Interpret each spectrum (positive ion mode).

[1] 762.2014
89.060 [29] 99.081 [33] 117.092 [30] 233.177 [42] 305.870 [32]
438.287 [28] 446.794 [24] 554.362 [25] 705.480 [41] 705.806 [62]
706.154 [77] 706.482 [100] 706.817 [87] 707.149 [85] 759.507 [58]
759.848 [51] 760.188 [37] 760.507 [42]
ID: Low-mass fragments fit 99.081 C6H11O+, 89.060 C4H9O2+. Possible markers: 89.060 (polyethylene glycol unit). RT = 10.0 min

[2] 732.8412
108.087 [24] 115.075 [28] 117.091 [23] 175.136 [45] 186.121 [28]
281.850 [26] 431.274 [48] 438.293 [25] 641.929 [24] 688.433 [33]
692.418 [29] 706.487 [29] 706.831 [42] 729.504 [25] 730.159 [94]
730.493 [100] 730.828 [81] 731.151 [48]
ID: Low-mass fragments fit 117.091 C6H13O2+, 115.075 C6H11O2+. RT = 10.1 min

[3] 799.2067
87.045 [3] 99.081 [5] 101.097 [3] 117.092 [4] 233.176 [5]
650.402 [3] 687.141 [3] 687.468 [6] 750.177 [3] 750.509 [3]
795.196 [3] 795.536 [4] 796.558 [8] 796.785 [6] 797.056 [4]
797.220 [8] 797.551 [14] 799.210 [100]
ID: Low-mass fragments fit 117.092 C6H13O2+, 101.097 C6H13O+, 99.081 C6H11O+, 87.045 C4H7O2+. RT = 9.9 min

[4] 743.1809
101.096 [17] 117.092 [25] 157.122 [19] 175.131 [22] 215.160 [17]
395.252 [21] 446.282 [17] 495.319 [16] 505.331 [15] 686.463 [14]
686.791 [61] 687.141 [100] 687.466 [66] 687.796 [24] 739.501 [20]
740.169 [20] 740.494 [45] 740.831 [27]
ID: Low-mass fragments fit 157.122 C9H17O2+, 101.096 C6H13O+. RT = 9.8 min

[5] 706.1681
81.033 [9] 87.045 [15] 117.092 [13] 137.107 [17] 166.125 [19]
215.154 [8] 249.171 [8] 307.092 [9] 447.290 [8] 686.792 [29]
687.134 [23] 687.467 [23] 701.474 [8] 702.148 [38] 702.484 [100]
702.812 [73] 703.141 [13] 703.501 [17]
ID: Low-mass fragments fit 137.107 C8H13N2+, 81.033 C5H5O+. RT = 9.8 min

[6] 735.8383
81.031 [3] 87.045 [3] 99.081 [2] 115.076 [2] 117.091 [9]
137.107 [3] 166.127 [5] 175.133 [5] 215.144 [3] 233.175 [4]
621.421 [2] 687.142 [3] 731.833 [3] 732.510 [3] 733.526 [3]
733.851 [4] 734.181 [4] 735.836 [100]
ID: Low-mass fragments fit 137.107 C8H13N2+, 117.091 C6H13O2+. RT = 9.8 min
